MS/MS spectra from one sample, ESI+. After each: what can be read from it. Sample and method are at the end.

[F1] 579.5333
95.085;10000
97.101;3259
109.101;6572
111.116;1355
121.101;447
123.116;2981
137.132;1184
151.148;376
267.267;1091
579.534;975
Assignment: Ion formula probably C37H71O4+. Eluted at 52.4 min.
Assigned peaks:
95.085 C7H11+
97.101 C7H13+
109.101 C8H13+
111.116 C8H15+
121.101 C9H13+
123.116 C9H15+
137.132 C10H17+
267.267 C18H35O+
579.534 C37H71O4+ (precursor)

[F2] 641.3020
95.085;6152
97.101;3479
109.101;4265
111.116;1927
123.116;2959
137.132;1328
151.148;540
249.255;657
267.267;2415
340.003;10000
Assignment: Small ions: 151.148 C11H19+, 137.132 C10H17+, 123.116 C9H15+, 111.116 C8H15+, 109.101 C8H13+, 97.101 C7H13+, 95.085 C7H11+. Formula: undetermined. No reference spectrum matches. Eluted at 52.6 min.

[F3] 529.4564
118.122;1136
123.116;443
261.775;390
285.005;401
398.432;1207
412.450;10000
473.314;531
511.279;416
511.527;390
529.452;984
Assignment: Small ions: 118.122 C6H16NO+. Tentative formulas, best first: C30H61N2O5+ (score 0.24, explains 61%). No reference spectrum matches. Eluted at 52.7 min.

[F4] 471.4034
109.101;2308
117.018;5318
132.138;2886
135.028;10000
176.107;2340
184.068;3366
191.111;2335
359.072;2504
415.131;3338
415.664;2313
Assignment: Ion formula C28H55O5+; adduct and structure open. A better scan would help confirm this. Eluted at 52.7 min.

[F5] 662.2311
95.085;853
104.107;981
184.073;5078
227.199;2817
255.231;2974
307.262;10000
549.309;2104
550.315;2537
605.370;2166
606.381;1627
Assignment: Small ions: 104.107 C5H14NO+, 95.085 C7H11+. Formula: undetermined. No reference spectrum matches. Eluted at 52.9 min.

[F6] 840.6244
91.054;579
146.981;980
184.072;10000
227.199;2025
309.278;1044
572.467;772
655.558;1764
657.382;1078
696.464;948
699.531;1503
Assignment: Small ions: 91.054 C7H7+. Formula: undetermined. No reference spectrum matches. Eluted at 53.1 min.

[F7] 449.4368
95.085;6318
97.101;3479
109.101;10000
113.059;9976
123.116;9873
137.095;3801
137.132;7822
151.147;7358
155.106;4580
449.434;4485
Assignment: Tentative formulas, best first: C30H57O2+ (score 0.88, explains 100%). Assuming C30H57O2+: fragments: 155.106 C9H15O2+, 151.147 C11H19+, 137.132 C10H17+, 137.095 C9H13O+, 123.116 C9H15+, 113.059 C6H9O2+, 109.101 C8H13+, 97.101 C7H13+, 95.085 C7H11+. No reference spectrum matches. Eluted at 53.5 min.

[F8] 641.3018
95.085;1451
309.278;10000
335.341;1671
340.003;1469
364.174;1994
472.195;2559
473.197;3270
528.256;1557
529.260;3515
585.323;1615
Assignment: Small ions: 95.085 C7H11+. Formula: undetermined. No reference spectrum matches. Eluted at 53.7 min.

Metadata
Organism: Homo sapiens
MS platform: LTQ Orbitrap Velos
Run details: method: lipidomics LC-MS/MS, HSST3 column, positive mode; time: 12 h; treatment: icMERS-CoV infection; material: primary lung fibroblasts
Title: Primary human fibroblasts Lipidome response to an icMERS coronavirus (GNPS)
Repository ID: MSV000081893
